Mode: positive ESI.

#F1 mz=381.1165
(70.0662 9.3)
(71.0138 3.4)
(72.0818 4.0)
(73.0658 19.8) = C4H9O+
(86.0974 2.7)
(89.0242 2.4)
(101.0605 27.3) = C5H9O2+
(105.0339 3.6)
(105.0705 4.2) = C8H9+
(107.0498 5.5) = C7H7O+
(111.0446 4.0)
(115.0758 25.6) = C6H11O2+
(117.0551 7.9) = C5H9O3+
(129.0553 4.2) = C6H9O3+
(140.1072 3.4)
(143.0707 100.0)
(144.0739 6.4)
(145.0499 6.8) = C6H9O4+
(159.0292 2.4)
(159.0656 4.2) = C7H11O4+
(171.0656 8.6) = C8H11O4+
(185.0427 3.8)
(187.0606 12.9) = C8H11O5+ (loss of C8H11NaO4)
(203.0919 3.8)
(215.0683 2.5)
(237.1607 2.5)
(239.0530 4.1) = C9H12NaO6+ (loss of C7H10O3)
(253.0682 5.3) = C10H14NaO6+ (loss of C6H8O3)
(259.0811 4.8) = C11H15O7+ (loss of C5H7NaO2)
(267.0835 2.4)
(271.1173 7.6)
(293.1006 2.9)
(316.1336 11.5)
(363.1410 3.0)
(379.1737 5.2)
(381.1151 10.1) = C16H22NaO9+ (precursor)
Interpretation: Best ion formula, uncertain: C16H22NaO9+. This ion alone may not settle the call. (p = 0.85). Eluted at 6.2 min.

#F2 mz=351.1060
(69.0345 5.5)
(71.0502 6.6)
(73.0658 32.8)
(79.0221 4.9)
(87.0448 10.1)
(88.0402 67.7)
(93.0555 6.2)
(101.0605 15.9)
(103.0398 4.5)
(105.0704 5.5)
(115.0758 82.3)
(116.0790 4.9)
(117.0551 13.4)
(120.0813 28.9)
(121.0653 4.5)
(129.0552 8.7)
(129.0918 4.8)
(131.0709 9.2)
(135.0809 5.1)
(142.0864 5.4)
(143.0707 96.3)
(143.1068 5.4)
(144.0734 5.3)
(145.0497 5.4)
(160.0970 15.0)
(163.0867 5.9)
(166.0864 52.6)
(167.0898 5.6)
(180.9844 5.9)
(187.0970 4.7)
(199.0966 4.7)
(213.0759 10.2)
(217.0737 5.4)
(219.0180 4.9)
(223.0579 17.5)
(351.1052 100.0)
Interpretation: Tentative formulas, best first: C11H20N4O7P+, score 0.21. By mass alone: 135.0809 C9H11O+, 131.0709 C6H11O3+, 129.0552 C6H9O3+, 120.0813 C8H10N+, 117.0551 C5H9O3+, 115.0758 C6H11O2+, 105.0704 C8H9+, 101.0605 C5H9O2+, 93.0555 C3H9O3+, 88.0402 C3H6NO2+, 87.0448 C4H7O2+. Eluted at 6.2 min.

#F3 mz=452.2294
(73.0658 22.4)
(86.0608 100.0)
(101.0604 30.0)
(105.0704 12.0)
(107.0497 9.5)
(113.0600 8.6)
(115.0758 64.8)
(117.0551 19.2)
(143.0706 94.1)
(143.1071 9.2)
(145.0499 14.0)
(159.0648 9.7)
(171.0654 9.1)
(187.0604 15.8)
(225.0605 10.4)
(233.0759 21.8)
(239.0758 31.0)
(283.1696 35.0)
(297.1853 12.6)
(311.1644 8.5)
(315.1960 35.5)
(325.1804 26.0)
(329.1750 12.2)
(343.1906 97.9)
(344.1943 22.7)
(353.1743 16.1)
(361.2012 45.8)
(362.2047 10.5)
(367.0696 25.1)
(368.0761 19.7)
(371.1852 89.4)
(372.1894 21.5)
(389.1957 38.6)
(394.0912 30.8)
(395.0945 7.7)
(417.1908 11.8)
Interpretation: By mass alone: 143.1071 C8H15O2+, 117.0551 C5H9O3+, 115.0758 C6H11O2+, 113.0600 C6H9O2+, 107.0497 C7H7O+, 105.0704 C8H9+, 101.0604 C5H9O2+, 86.0608 C4H8NO+, 73.0658 C4H9O+. Eluted at 6.2 min.

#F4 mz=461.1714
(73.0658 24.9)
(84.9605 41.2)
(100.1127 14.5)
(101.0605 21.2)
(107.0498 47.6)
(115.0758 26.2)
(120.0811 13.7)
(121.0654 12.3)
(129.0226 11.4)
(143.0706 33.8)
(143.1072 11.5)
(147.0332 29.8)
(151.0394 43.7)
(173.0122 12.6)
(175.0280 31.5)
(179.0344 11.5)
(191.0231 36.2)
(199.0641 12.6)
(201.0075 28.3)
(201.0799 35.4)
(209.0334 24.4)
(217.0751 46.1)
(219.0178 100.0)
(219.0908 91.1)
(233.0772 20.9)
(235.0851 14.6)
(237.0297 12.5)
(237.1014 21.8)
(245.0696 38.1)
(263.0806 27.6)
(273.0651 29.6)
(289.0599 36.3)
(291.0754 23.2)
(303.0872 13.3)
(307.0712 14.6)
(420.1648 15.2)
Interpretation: By mass alone: 143.1072 C8H15O2+, 121.0654 C8H9O+, 120.0811 C8H10N+, 115.0758 C6H11O2+, 107.0498 C7H7O+, 101.0605 C5H9O2+, 100.1127 C6H14N+. Eluted at 6.2 min.

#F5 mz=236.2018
(56.9659 11.0)
(57.0710 3.3)
(71.0502 6.6) = C4H7O+ (loss of C11H19N)
(73.0658 12.4) = C4H9O+ (loss of C11H17N)
(83.0864 2.4)
(97.9919 2.7)
(101.0604 8.6)
(105.0345 2.2)
(107.0498 17.2) = C7H7O+ (loss of C8H19N)
(120.0813 71.8) = C8H10N+ (loss of C7H16O)
(121.0847 6.5)
(123.0444 4.7)
(129.0229 6.2)
(135.0446 3.9)
(147.0331 16.2)
(149.0601 2.4)
(163.0394 2.4)
(165.0436 3.6)
(166.0864 46.7)
(167.0900 5.1)
(173.0123 4.3)
(181.1224 4.6)
(191.0227 14.3)
(191.1434 100.0) = C13H19O+ (loss of C2H7N)
(192.1469 14.2)
(209.0328 9.1)
(219.0655 2.2)
(236.2009 22.0) = C15H26NO+ (precursor)
Interpretation: Likely formula C15H25NO ([M+H]+, ion C15H26NO+). A better scan would help confirm this. (p = 0.76). Eluted at 6.2 min.
Chance of each structure for C15H25NO [M+H]+: 4-[(dimethylamino)methyl]-2,6-di(propan-2-yl)phenol, CC(C)c1cc(CN(C)C)cc(C(C)C)c1O: 0.35; 6-tert-butyl-4-[(dimethylamino)methyl]-2,3-dimethylphenol, Cc1c(CN(C)C)cc(C(C)(C)C)c(O)c1C: 0.04; 4-[(dimethylamino)methyl]-2,6-dipropylphenol, CCCc1cc(CN(C)C)cc(CCC)c1O: 0.04; other: 0.57

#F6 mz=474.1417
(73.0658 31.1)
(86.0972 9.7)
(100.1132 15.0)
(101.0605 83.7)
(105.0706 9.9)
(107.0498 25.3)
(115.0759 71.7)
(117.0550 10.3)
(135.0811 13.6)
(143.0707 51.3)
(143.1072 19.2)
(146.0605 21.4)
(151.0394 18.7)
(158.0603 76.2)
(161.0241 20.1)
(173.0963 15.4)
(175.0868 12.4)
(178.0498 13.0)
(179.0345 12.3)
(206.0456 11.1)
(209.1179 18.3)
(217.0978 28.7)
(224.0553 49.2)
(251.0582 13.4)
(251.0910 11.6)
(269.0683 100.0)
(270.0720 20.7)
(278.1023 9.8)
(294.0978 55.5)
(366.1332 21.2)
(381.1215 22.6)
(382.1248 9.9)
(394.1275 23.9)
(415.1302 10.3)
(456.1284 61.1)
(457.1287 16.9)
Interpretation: By mass alone: 143.1072 C8H15O2+, 135.0811 C9H11O+, 117.0550 C5H9O3+, 115.0759 C6H11O2+, 107.0498 C7H7O+, 105.0706 C8H9+, 101.0605 C5H9O2+, 86.0972 C5H12N+. Eluted at 6.3 min.

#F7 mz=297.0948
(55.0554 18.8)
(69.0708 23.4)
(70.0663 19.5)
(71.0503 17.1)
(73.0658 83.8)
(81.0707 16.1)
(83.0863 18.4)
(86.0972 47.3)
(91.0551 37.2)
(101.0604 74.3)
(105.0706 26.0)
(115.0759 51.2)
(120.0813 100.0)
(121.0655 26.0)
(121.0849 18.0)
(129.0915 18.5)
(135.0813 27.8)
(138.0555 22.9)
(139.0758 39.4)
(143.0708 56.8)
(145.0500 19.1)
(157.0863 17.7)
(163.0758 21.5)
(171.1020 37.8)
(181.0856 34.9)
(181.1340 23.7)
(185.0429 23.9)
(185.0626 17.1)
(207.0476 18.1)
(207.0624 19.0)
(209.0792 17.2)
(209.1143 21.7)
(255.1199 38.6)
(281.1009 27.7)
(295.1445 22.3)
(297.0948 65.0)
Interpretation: By mass alone: 171.1020 C9H15O3+, 157.0863 C8H13O3+, 138.0555 C7H8NO2+, 135.0813 C9H11O+, 129.0915 C7H13O2+, 121.0655 C8H9O+, 120.0813 C8H10N+, 115.0759 C6H11O2+, 105.0706 C8H9+, 101.0604 C5H9O2+, 91.0551 C7H7+, 86.0972 C5H12N+, 83.0863 C6H11+, 81.0707 C6H9+. Eluted at 6.3 min.

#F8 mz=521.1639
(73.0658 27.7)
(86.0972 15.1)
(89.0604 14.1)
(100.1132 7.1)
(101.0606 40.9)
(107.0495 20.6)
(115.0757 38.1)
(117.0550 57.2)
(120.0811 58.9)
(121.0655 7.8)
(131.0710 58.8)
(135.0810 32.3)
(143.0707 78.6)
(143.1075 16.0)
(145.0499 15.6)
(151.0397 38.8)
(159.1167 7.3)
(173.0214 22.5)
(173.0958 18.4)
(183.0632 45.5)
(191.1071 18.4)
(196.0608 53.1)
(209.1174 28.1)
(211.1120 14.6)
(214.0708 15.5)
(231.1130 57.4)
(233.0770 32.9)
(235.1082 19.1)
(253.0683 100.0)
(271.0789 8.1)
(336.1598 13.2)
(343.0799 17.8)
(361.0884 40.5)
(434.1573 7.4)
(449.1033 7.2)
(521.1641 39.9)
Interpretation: By mass alone: 143.1075 C8H15O2+, 135.0810 C9H11O+, 131.0710 C6H11O3+, 121.0655 C8H9O+, 120.0811 C8H10N+, 117.0550 C5H9O3+, 115.0757 C6H11O2+, 107.0495 C7H7O+, 101.0606 C5H9O2+, 89.0604 C4H9O2+, 86.0972 C5H12N+. Eluted at 6.3 min.

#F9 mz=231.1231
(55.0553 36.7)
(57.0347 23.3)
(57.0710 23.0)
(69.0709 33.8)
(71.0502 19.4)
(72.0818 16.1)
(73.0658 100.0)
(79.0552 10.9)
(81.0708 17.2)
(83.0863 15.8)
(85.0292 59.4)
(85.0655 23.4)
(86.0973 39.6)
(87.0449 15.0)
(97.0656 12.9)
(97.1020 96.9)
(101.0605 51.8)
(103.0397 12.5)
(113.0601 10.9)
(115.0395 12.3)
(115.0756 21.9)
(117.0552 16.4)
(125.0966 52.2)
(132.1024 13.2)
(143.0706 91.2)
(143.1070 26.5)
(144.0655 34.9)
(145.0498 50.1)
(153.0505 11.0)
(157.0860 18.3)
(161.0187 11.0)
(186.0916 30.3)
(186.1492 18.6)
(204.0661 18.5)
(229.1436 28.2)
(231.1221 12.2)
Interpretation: Mass differences fit C6H10O4 to 85.0655, C6H10O5 to 69.0709. By mass alone: 143.1070 C8H15O2+, 125.0966 C8H13O+, 117.0552 C5H9O3+, 115.0756 C6H11O2+, 115.0395 C5H7O3+, 113.0601 C6H9O2+, 103.0397 C4H7O3+, 101.0605 C5H9O2+, 97.1020 C7H13+, 97.0656 C6H9O+, 87.0449 C4H7O2+, 86.0973 C5H12N+, 85.0655 C5H9O+, 85.0292 C4H5O2+, 83.0863 C6H11+, 81.0708 C6H9+, 79.0552 C6H7+. Eluted at 6.3 min.

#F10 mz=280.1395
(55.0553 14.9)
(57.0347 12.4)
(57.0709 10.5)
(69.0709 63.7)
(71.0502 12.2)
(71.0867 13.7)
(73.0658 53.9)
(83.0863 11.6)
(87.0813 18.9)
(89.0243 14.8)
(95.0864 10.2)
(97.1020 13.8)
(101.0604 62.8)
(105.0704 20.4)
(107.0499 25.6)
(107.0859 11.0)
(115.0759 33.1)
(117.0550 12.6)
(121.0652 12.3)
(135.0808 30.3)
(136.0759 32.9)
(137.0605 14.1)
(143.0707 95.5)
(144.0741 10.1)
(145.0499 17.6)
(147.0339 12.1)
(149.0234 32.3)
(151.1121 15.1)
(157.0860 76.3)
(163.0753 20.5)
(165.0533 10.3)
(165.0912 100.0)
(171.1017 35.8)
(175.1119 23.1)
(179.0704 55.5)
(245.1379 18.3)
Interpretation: Tentative formulas, best first: C11H22NO7+, score 0.47. By mass alone: 117.0550 C5H9O3+, 115.0759 C6H11O2+, 101.0604 C5H9O2+, 89.0243 C3H5O3+, 87.0813 C5H11O+, 83.0863 C6H11+. Eluted at 6.3 min.

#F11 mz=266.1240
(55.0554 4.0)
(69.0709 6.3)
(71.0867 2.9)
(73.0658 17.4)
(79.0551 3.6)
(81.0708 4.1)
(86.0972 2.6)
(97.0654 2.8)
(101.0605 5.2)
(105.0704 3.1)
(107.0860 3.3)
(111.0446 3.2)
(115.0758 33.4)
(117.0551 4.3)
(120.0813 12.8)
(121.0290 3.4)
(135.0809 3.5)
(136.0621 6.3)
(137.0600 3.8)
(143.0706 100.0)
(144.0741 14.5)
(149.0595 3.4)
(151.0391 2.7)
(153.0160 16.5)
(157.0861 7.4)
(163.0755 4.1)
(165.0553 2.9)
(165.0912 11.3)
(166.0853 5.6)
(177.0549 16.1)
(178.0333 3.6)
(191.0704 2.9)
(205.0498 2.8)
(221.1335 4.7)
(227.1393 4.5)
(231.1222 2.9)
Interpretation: Tentative formulas, best first: C10H20NO7+, score 0.18; C11H16N5O3+, score 0.08. By mass alone: 136.0621 C5H6N5+, 115.0758 C6H11O2+, 101.0605 C5H9O2+. Eluted at 6.3 min.

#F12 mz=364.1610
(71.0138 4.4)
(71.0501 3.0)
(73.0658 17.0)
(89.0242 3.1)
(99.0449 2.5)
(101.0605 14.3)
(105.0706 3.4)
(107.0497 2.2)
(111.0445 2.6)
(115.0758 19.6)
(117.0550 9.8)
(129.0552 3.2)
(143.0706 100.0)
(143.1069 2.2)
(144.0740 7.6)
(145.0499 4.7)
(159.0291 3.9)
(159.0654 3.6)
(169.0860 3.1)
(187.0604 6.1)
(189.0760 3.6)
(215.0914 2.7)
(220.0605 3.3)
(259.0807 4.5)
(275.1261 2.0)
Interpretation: Tentative formulas, best first: C15H26NO9+, score 0.10. By mass alone: 117.0550 C5H9O3+, 115.0758 C6H11O2+, 101.0605 C5H9O2+. Eluted at 6.3 min.

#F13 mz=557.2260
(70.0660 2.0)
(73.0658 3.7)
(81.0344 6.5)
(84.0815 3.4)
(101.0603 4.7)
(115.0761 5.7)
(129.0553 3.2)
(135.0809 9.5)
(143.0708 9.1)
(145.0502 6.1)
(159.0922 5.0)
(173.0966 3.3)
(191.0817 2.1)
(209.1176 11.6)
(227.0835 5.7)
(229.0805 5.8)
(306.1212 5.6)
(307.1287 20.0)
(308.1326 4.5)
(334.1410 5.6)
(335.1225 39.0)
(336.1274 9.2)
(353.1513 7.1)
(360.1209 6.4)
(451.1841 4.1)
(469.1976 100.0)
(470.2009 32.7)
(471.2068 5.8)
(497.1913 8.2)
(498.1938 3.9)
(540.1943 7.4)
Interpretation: By mass alone: 145.0502 C6H9O4+, 135.0809 C9H11O+, 115.0761 C6H11O2+, 81.0344 C5H5O+. Eluted at 6.4 min.

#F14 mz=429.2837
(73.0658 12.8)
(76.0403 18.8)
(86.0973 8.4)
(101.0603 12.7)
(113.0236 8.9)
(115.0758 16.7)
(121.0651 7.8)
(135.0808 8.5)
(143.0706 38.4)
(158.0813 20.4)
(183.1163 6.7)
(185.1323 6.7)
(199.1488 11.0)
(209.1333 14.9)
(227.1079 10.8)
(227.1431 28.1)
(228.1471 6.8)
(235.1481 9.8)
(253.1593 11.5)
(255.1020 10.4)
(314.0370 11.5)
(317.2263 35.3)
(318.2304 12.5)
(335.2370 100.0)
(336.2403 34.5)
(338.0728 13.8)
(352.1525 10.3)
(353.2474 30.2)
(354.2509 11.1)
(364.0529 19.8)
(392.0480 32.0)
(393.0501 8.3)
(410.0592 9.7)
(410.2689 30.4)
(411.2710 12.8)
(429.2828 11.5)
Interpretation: By mass alone: 135.0808 C9H11O+, 121.0651 C8H9O+, 115.0758 C6H11O2+, 113.0236 C5H5O3+, 101.0603 C5H9O2+, 86.0973 C5H12N+, 76.0403 C2H6NO2+. Eluted at 6.4 min.

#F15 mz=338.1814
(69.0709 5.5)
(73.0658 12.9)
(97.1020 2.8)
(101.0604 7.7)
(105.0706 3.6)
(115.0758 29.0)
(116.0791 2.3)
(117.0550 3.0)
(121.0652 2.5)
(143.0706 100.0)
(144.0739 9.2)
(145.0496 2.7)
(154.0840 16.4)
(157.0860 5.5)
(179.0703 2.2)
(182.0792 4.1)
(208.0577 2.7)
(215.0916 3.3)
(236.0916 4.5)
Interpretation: Tentative formulas, best first: C14H28NO8+, score 0.34. By mass alone: 115.0758 C6H11O2+, 101.0604 C5H9O2+. Eluted at 6.4 min.

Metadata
Organism or sample type: Fusarium fujikuroi
Mass spectrometer: Q Exactive
Study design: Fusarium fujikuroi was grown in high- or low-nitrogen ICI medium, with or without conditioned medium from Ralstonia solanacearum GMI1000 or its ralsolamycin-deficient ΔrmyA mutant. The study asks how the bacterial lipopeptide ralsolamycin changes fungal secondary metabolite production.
Run details: material: culture extract; treatment: conditioned medium of R. solanacearum GMI1000 (ralsolamycin producer); medium: high-nitrogen ICI medium (60 mM NH4NO3)
Data set: Fusarium
Repository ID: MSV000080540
